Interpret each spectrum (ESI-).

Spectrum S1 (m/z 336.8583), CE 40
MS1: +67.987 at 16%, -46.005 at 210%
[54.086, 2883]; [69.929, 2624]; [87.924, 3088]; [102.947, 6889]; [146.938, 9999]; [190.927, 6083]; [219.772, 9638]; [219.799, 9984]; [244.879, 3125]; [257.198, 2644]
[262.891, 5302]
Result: Reads as inorganic or metal-containing ion. RT = 1.8 min

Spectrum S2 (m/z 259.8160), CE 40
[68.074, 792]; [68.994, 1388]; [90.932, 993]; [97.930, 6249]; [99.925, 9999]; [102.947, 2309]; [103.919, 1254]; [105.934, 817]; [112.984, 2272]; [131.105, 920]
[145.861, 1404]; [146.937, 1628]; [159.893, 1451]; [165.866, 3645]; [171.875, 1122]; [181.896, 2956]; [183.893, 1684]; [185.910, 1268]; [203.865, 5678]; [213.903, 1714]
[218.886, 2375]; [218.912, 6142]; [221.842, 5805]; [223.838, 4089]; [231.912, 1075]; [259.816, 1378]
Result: Reads as inorganic or metal-containing ion. The spectrum may be mixed. RT = 1.8 min

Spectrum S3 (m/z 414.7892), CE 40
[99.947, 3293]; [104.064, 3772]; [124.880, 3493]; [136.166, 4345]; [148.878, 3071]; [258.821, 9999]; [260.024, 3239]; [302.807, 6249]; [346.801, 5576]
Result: Reads as inorganic or metal-containing ion. RT = 1.8 min

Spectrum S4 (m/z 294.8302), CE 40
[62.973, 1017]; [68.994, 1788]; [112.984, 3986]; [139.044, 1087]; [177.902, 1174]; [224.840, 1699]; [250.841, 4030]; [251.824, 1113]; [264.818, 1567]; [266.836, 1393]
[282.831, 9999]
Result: Reads as inorganic or metal-containing ion. The spectrum may be mixed. RT = 1.8 min

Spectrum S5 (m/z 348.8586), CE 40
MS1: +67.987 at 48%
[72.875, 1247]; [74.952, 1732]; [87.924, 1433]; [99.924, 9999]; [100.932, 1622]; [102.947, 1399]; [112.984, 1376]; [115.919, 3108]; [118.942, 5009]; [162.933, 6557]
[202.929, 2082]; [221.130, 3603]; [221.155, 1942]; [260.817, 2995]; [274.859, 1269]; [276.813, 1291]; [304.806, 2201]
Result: Reads as inorganic or metal-containing ion. RT = 1.8 min

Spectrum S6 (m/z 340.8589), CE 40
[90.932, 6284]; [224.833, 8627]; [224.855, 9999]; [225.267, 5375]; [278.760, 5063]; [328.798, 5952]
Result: Reads as inorganic or metal-containing ion. The spectrum may be mixed. RT = 1.8 min

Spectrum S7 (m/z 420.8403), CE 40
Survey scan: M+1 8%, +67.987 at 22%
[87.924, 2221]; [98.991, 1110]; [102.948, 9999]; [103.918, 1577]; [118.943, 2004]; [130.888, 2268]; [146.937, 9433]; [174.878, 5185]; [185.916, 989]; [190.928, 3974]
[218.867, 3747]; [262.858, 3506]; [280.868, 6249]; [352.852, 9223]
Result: Reads as inorganic or metal-containing ion. RT = 1.8 min

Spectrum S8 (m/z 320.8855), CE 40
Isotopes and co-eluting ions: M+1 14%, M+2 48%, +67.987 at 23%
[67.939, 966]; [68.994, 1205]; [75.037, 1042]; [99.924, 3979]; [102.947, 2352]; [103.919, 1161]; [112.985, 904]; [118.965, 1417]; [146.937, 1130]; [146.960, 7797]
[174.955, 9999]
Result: Reads as inorganic or metal-containing ion. RT = 1.8 min

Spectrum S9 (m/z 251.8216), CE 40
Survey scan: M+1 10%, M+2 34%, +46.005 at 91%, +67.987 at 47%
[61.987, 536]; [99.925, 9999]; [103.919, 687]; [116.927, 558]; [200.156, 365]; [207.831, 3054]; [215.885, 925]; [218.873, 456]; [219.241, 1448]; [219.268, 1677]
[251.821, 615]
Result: Reads as inorganic or metal-containing ion. RT = 1.8 min

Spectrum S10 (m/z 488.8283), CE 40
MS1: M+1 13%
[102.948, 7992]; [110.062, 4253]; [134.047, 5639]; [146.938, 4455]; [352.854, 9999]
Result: Reads as inorganic or metal-containing ion. RT = 1.8 min

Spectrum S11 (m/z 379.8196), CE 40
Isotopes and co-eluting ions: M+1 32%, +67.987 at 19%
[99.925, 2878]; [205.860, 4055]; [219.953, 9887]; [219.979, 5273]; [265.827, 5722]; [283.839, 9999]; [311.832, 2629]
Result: Reads as inorganic or metal-containing ion. RT = 1.8 min

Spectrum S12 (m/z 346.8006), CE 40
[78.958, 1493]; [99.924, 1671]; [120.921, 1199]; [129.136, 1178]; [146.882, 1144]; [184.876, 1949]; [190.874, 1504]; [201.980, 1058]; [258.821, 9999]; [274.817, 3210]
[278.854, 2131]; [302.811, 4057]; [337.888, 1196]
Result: Reads as inorganic or metal-containing ion. The spectrum may be mixed. RT = 1.8 min

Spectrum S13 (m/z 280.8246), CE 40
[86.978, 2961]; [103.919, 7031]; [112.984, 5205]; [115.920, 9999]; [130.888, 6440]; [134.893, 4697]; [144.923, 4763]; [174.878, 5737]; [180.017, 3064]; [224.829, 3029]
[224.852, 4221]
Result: Reads as inorganic or metal-containing ion. The spectrum may be mixed. RT = 1.8 min

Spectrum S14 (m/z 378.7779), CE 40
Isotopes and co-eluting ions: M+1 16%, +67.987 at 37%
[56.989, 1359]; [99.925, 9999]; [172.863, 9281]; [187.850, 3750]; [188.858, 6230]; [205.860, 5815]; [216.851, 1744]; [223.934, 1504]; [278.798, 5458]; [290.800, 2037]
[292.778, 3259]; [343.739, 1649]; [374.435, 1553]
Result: Reads as inorganic or metal-containing ion. RT = 1.8 min

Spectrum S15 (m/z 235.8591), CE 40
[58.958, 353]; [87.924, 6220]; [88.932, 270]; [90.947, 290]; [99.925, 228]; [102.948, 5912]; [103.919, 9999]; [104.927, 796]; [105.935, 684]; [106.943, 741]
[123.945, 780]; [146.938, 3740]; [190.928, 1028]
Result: Reads as inorganic or metal-containing ion. The spectrum may be mixed. RT = 1.8 min

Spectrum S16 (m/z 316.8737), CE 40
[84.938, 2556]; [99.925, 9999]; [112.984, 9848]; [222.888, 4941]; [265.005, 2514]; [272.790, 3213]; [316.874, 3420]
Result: Reads as inorganic or metal-containing ion. The spectrum may be mixed. RT = 1.8 min

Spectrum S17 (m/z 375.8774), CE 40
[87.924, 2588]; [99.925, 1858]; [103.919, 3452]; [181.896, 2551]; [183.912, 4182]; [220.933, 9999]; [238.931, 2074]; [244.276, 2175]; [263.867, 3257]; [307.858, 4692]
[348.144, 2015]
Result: Reads as inorganic or metal-containing ion. The spectrum may be mixed. RT = 1.8 min

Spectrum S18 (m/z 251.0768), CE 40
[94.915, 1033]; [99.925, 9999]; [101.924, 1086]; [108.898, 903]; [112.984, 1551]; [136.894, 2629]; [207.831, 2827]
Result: Reads as inorganic or metal-containing ion. The spectrum may be mixed. RT = 1.8 min

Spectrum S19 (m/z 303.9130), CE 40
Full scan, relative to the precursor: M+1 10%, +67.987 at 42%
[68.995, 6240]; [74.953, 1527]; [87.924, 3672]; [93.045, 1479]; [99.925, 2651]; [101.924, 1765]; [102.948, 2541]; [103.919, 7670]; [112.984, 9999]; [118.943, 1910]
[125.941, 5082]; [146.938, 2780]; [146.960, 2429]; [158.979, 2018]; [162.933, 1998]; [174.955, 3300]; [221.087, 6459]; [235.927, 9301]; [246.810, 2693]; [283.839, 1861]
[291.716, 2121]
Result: Reads as inorganic or metal-containing ion. RT = 1.8 min

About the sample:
Organism: Edwardsiella tarda
MS platform: Agilent 6470A
Material: Bacterial cells
Strain: ATCC 15947
Treatment: exogenous L-arginine
Medium: M9 minimal medium
Time: 5 h
Run details: sample source: Wild-type
Dataset: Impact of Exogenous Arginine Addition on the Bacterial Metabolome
